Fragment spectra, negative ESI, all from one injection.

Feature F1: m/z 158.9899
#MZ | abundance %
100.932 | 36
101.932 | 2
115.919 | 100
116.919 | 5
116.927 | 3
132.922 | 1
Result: Reads as inorganic or metal-containing ion. The spectrum may be mixed. RT = 31.4 min Collision energy 21.5.

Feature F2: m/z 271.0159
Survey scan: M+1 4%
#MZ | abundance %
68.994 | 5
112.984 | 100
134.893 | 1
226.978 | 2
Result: Reads as inorganic or metal-containing ion. RT = 31.4 min Collision energy 21.5.

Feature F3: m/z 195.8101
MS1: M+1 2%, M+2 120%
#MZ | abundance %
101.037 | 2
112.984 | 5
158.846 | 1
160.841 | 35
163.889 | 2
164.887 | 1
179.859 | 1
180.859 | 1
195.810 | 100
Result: Reads as inorganic or metal-containing ion. RT = 31.4 min Collision energy 21.5.

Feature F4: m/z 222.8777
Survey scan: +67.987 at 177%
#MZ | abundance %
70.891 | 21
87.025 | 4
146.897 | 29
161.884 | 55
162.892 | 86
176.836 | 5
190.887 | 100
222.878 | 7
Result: Reads as inorganic or metal-containing ion. RT = 31.5 min Collision energy 21.5.

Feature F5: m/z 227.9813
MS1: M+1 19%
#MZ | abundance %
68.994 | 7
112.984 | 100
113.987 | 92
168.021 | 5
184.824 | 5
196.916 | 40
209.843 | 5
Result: Reads as inorganic or metal-containing ion. RT = 31.5 min Collision energy 21.5.

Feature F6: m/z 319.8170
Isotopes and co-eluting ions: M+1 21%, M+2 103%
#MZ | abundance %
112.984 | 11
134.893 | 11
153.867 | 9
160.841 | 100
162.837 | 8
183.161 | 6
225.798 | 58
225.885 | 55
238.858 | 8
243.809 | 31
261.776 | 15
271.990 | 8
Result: Reads as inorganic or metal-containing ion. RT = 31.5 min Collision energy 21.5.

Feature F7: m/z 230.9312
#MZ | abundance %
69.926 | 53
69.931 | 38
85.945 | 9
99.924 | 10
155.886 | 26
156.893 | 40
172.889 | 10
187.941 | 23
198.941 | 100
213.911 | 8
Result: Reads as inorganic or metal-containing ion. RT = 31.5 min Collision energy 21.5.

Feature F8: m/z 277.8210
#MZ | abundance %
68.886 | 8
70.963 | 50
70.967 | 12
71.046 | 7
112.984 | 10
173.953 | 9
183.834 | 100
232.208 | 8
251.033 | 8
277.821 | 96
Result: Reads as inorganic or metal-containing ion. This scan alone may not settle the call. RT = 31.5 min Collision energy 21.5.

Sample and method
Species: Solanum lycopersicum
Instrument: Thermo Q Exactive Plus Orbitrap
Preparation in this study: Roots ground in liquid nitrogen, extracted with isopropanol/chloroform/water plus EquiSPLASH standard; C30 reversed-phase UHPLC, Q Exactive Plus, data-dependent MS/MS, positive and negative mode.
Sample metadata: strain: Moneymaker; material: roots; treatment: hypoxia (48 h waterlogging); extract: isopropanol/chloroform/methanol lipid extraction; method: C30 reversed phase, negative mode
Title: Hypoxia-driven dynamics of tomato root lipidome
